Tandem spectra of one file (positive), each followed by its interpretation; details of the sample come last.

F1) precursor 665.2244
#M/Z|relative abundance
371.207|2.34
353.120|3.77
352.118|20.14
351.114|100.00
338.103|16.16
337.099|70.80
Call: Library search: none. Candidate ion formulas, none certain: C35H37O13+ (score 0.17, explains 100%); C28H41O18+ (score 0.10, explains 100%). RT 379 s.

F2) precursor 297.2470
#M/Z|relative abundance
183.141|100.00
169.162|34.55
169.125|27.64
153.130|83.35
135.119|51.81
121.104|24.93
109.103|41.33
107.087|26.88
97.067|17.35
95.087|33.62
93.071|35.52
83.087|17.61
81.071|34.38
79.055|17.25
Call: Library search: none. Formula: undetermined. Small ions: 135.119 C10H15+, 109.103 C8H13+, 95.087 C7H11+, 93.071 C7H9+, 81.071 C6H9+. RT 424 s.

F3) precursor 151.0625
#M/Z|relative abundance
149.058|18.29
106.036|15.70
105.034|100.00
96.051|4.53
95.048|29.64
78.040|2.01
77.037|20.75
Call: Ion C6H7N4O+, likely [M+H]+ of C6H6N4O; structure open. This scan alone may not settle the call. Confidence 0.83. RT 364 s.

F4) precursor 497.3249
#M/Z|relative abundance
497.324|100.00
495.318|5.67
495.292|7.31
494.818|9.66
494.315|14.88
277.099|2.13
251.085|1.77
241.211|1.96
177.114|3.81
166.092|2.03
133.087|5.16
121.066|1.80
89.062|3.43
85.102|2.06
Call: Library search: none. Formula: undetermined. Small ions: 89.062 C4H9O2+, 85.102 C6H13+. Often a marker: 89.062 (polyethylene glycol unit); isomers are possible. RT 430 s.

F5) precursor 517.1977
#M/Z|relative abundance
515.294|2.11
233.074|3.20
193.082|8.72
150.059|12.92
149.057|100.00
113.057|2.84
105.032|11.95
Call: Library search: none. Candidate ion formulas, none certain: C25H35NaO8P+ (score 0.13, explains 91%). RT 386 s.

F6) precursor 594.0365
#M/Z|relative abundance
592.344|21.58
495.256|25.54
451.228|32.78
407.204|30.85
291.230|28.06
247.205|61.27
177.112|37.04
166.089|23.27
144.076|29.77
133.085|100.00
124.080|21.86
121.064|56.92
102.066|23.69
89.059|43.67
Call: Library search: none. Formula: undetermined. Small ions: 89.059 C4H9O2+. Often a marker: 89.059 (polyethylene glycol unit); isomers are possible. RT 412 s.

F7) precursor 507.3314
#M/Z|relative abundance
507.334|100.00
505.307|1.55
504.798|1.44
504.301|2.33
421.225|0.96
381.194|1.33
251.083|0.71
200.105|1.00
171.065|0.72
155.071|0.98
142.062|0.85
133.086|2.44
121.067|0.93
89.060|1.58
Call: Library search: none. Formula: undetermined. Small ions: 89.060 C4H9O2+. Often a marker: 89.060 (polyethylene glycol unit); isomers are possible. RT 428 s.

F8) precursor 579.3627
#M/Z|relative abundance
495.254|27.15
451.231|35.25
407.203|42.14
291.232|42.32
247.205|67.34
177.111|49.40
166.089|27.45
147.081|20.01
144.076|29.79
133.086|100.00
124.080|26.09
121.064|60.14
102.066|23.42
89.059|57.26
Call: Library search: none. Formula: undetermined. Small ions: 89.059 C4H9O2+. Often a marker: 89.059 (polyethylene glycol unit); isomers are possible. RT 412 s.

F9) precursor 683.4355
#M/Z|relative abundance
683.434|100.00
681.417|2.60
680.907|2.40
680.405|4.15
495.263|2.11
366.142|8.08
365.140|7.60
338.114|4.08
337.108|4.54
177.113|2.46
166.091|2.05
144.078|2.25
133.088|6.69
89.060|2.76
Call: Tentative composition C35H64NaO11+. RT 427 s.

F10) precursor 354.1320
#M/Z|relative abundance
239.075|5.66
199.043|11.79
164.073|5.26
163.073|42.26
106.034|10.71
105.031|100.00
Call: Tentative composition C18H21NNaO5+. This ion alone may not settle the call. Confidence 0.62. RT 406 s.

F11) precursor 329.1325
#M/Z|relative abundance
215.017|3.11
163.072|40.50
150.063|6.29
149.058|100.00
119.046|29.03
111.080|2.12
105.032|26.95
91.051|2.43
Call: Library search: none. Candidate ion formulas, none certain: C12H22N2NaO7+ (score 0.20, explains 93%). RT 381 s.

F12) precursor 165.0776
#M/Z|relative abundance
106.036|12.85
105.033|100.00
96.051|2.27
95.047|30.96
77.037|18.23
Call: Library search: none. Candidate ion formulas, none certain: C7H9N4O+ (score 0.86, explains 73%). RT 405 s.

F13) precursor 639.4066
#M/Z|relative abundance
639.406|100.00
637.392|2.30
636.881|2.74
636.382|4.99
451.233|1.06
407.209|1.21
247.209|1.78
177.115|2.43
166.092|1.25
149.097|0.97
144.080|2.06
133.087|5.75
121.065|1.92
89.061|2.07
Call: [M+Na]+ of C33H60O10; best candidate, uncertain: Nonoxynol-9, CCCCCCCCCc1ccc(OCCOCCOCCOCCOCCOCCOCCOCCOCCO)cc1. This scan alone may not settle the call. Confidence 0.60. RT 426 s.
Candidates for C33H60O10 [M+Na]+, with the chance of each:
  Nonoxynol-9, CCCCCCCCCc1ccc(OCCOCCOCCOCCOCCOCCOCCOCCOCCO)cc1, p=0.60
  CCC(C)CC(C)(CC)c1ccc(OCCOCCOCCOCCOCCOCCOCCOCCOCCO)cc1, p=0.04
  not listed, p=0.36

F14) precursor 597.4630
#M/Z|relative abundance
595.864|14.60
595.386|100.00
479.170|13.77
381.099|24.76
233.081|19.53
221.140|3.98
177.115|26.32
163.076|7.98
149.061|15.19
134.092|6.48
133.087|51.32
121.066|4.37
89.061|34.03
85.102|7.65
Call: Tentative composition C31H65O10+. This scan alone may not settle the call. Much of the strong signal is not assigned to this ion. RT 435 s.

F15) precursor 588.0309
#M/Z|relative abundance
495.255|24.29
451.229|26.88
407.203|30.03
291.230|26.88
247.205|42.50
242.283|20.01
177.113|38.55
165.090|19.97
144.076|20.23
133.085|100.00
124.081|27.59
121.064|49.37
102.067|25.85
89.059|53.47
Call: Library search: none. Formula: undetermined. Small ions: 89.059 C4H9O2+. Often a marker: 89.059 (polyethylene glycol unit); isomers are possible. RT 412 s.

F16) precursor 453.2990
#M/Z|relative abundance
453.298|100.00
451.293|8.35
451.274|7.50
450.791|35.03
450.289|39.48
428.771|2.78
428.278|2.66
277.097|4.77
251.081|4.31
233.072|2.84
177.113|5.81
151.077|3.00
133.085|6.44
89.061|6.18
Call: Tentative composition C27H42NaO4+. This ion alone may not settle the call. RT 431 s.

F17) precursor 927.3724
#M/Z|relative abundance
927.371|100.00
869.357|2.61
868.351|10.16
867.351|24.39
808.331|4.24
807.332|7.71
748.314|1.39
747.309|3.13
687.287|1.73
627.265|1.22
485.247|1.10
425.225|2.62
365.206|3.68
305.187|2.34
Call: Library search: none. Formula: undetermined. Precursor loses C2H4O2 to 867.351, C6H12O6 to 747.309. RT 349 s.

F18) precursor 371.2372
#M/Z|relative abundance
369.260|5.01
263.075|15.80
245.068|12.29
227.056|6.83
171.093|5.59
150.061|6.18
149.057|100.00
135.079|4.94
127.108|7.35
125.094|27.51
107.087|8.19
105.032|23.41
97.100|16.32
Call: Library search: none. Formula: undetermined. Small ions: 107.087 C8H11+, 97.100 C7H13+. RT 368 s.

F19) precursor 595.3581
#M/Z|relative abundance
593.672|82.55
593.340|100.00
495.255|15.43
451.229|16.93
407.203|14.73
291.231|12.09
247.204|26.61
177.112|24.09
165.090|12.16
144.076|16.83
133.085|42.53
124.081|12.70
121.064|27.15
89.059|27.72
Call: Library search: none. Formula: undetermined. Small ions: 89.059 C4H9O2+. Often a marker: 89.059 (polyethylene glycol unit); isomers are possible. RT 411 s.

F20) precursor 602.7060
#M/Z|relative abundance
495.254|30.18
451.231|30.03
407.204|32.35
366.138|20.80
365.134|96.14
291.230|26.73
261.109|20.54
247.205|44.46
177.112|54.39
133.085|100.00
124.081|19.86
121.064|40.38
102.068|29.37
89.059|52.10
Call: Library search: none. Formula: undetermined. Small ions: 89.059 C4H9O2+. Often a marker: 89.059 (polyethylene glycol unit); isomers are possible. RT 412 s.

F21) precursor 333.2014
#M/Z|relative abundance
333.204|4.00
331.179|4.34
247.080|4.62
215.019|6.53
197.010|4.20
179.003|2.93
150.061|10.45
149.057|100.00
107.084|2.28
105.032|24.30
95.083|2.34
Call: Tentative composition C18H30NaO4+. This ion alone may not settle the call. Confidence 0.85. RT 355 s.

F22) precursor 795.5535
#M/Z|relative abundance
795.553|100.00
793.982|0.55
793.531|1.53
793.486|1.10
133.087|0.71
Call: Tentative composition C39H80NaO14+. This ion alone may not settle the call. RT 433 s.

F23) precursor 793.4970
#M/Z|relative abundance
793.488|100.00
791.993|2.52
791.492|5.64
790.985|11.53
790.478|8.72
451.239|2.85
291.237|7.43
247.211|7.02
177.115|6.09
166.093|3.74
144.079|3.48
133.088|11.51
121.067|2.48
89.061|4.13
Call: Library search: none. Formula: undetermined. Small ions: 89.061 C4H9O2+. Often a marker: 89.061 (polyethylene glycol unit); isomers are possible. RT 414 s.

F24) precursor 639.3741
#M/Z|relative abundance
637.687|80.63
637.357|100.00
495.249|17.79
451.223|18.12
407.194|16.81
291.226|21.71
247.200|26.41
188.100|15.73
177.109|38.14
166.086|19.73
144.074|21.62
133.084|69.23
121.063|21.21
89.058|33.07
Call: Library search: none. Formula: undetermined. Small ions: 89.058 C4H9O2+. Often a marker: 89.058 (polyethylene glycol unit); isomers are possible. RT 411 s.

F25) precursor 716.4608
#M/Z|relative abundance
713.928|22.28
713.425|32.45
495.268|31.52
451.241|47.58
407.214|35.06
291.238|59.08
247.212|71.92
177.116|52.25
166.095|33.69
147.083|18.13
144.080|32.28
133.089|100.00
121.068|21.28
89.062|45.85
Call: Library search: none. Formula: undetermined. Small ions: 89.062 C4H9O2+. Often a marker: 89.062 (polyethylene glycol unit); isomers are possible. RT 416 s.

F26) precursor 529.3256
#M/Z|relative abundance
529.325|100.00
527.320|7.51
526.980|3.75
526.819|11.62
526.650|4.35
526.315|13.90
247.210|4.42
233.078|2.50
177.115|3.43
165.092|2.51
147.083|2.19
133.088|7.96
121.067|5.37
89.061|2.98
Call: Composition C26H51NaO7P+; not identified further. This ion alone may not settle the call. RT 425 s.

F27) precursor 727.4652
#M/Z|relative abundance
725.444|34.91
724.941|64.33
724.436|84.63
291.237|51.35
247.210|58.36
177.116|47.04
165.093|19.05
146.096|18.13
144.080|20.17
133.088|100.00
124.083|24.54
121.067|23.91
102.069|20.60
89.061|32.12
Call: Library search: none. Formula: undetermined. Small ions: 89.061 C4H9O2+. Often a marker: 89.061 (polyethylene glycol unit); isomers are possible. RT 413 s.

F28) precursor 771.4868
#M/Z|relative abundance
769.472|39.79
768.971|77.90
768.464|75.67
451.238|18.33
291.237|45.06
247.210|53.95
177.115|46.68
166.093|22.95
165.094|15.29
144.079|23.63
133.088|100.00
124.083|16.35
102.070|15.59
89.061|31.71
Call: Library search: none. Formula: undetermined. Small ions: 89.061 C4H9O2+. Often a marker: 89.061 (polyethylene glycol unit); isomers are possible. RT 413 s.

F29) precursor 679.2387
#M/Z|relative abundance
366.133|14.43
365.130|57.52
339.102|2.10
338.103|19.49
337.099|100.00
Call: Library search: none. Candidate ion formulas, none certain: C36H39O13+ (score 0.15, explains 100%). RT 394 s.

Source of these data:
Organism: Homo sapiens
Mass spectrometer: maXis
Preparation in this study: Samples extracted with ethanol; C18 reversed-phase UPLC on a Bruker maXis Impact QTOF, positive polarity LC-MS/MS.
Material: skin swab
Clinical group: healthy late preterm infant
Method: C18 RP-UPLC maXis Impact positive mode
Keywords: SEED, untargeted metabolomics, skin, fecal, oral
